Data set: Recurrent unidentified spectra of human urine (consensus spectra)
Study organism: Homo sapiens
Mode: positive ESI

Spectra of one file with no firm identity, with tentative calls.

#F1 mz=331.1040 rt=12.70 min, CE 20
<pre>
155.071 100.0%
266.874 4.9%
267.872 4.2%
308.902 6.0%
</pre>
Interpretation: Ion C14H19O9+, likely [M+H]+ of C14H18O9; structure open. Likely class: Organooxygen compounds. A better scan would help confirm this.
Peaks: 155.071: C8H11O3+

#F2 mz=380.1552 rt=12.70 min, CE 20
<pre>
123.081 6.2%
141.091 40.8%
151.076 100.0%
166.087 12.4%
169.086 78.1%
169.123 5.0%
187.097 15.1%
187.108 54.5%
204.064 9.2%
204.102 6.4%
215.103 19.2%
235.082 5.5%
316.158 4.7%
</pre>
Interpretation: Ion C15H26NO10+, likely [M+NH4]+ of C15H22O10; structure open.
Peaks: 123.081: C8H11O+; 141.091: C8H13O2+; 151.076: C9H11O2+; 166.087: C9H12NO2+; 169.086: C9H13O3+; 169.123: C10H17O2+; 187.097: C9H15O4+; 204.102: C12H14NO2+; 235.082: C9H15O7+

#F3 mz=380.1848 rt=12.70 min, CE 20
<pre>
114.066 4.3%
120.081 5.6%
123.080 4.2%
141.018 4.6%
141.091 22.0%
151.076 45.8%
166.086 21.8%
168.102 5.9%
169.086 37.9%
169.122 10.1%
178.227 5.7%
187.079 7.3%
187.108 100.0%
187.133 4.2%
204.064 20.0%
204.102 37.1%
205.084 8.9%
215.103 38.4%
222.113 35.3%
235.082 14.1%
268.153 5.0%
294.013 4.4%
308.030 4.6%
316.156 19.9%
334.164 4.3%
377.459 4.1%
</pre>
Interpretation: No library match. No formula scored well. By mass alone: 169.122 C10H17O2+, 151.076 C9H11O2+, 141.091 C8H13O2+, 120.081 C8H10N+.

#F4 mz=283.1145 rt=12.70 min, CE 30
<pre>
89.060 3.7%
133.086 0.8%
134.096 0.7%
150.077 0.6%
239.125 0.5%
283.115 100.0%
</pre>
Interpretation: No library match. No formula scored well. Losses from the precursor: CO2 to 239.125. By mass alone: 134.096 C9H12N+, 89.060 C4H9O2+. Commonly read as 89.060 (polyethylene glycol unit), though other structures fit.

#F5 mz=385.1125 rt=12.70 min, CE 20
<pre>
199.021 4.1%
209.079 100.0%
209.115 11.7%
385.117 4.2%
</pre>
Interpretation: Tentative composition C15H22NaO10+. This ion alone may not settle the call.
Peaks: 199.021: C6H8NaO6+; 209.079: C9H14NaO4+; 209.115: C10H18NaO3+

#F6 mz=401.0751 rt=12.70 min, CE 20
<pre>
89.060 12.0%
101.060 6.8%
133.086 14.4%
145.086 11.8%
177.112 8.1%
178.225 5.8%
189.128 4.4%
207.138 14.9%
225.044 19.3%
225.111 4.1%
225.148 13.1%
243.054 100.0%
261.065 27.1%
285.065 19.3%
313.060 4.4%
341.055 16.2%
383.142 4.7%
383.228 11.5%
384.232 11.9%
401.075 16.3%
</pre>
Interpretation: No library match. Ranked ion formulas (unconfirmed): C13H21O12S+ (score 0.12, explains 73%). Losses from the precursor: C2H4O2 to 341.055, C6H8O6 to 225.044. By mass alone: 145.086 C7H13O3+, 133.086 C6H13O3+, 101.060 C5H9O2+, 89.060 C4H9O2+.

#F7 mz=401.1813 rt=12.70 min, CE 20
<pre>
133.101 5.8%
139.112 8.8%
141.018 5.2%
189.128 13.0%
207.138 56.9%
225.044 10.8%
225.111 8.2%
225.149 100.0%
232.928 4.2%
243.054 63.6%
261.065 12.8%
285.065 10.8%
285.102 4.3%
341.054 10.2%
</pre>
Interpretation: Ion C19H29O9+, likely [M+H]+ of C19H28O9; structure open.
Peaks: 133.101: C10H13+; 139.112: C9H15O+; 141.018: C6H5O4+; 189.128: C13H17O+; 207.138: C13H19O2+; 225.149: C13H21O3+

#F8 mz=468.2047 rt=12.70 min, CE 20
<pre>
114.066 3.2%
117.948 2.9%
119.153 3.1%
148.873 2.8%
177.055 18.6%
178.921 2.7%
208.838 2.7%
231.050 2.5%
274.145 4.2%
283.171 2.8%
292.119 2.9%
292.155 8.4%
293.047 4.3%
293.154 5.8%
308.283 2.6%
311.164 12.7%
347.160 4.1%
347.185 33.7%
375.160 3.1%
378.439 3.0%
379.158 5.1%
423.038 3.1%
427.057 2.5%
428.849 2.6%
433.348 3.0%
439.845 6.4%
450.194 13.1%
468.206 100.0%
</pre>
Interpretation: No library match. Ranked ion formulas (unconfirmed): C22H31N5NaO3S+ (score 0.11, explains 74%). Losses from the precursor: H2O to 450.194. By mass alone: 114.066 C4H8N3O+.

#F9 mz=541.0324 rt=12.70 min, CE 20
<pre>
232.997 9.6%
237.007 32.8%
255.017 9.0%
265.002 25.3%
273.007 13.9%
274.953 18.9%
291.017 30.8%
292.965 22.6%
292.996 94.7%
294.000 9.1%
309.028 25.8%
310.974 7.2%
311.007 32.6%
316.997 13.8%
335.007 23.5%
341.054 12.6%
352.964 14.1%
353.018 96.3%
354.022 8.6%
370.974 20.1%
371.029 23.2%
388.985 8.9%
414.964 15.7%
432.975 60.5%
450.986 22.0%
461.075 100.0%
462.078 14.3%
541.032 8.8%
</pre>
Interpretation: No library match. Ranked ion formulas (unconfirmed): C18H21O15S2+ (score 0.11, explains 97%). Losses from the precursor: SO3 to 461.075.

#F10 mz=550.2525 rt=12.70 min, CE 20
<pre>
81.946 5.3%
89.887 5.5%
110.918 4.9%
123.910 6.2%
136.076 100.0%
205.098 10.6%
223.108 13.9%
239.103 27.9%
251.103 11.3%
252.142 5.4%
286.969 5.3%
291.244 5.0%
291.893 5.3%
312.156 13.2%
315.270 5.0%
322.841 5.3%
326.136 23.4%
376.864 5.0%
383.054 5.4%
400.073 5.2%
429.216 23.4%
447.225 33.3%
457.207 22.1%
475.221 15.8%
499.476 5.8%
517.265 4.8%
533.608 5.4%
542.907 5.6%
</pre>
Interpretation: Ion C25H36N5O9+, likely [M+H]+ of C25H35N5O9; structure open. Likely class: Polypeptides.
Peaks: 136.076: C8H10NO+; 205.098: C11H13N2O2+; 223.108: C11H15N2O3+; 239.103: C11H15N2O4+; 251.103: C12H15N2O4+; 291.244: C18H31N2O+; 312.156: C14H22N3O5+; 326.136: C16H22O7+•; 447.225: C22H31N4O6+; 457.207: C20H31N3O9+•

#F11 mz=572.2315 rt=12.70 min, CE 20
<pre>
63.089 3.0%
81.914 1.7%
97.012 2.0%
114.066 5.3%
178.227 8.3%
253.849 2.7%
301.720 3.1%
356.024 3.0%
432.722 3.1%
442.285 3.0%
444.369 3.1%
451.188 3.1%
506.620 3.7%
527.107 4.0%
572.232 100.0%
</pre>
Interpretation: Composition C25H35N5NaO9+; not identified further. This ion alone may not settle the call.

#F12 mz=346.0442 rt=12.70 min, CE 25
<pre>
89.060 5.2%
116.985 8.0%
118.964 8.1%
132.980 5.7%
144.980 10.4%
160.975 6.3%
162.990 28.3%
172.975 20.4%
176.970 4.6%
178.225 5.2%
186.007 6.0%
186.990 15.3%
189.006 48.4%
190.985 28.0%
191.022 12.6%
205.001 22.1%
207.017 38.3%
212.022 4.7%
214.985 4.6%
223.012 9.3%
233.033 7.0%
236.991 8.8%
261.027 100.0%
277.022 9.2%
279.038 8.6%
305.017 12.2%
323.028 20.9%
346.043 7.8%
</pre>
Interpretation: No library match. Ranked ion formulas (unconfirmed): C12H13ClN3O7+ (score 0.19, explains 84%). By mass alone: 89.060 C4H9O2+.

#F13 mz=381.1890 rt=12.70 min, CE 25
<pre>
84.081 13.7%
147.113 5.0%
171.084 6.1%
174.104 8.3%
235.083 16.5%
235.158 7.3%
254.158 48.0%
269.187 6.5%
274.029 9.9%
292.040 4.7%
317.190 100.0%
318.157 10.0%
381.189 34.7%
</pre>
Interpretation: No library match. No formula scored well. By mass alone: 147.113 C6H15N2O2+, 84.081 C5H10N+.

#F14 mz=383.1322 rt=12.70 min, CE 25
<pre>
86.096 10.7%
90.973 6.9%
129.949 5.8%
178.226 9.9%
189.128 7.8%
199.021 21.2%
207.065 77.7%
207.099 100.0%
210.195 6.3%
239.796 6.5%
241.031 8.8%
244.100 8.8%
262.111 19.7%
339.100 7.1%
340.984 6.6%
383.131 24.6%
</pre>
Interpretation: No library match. No formula scored well. Losses from the precursor: C6H8O6 to 207.099. By mass alone: 86.096 C5H12N+.

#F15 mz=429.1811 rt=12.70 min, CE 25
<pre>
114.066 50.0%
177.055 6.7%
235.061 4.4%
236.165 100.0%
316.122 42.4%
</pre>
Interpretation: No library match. Ranked ion formulas (unconfirmed): C18H29N4O6S+ (score 0.13, explains 74%). By mass alone: 114.066 C4H8N3O+.
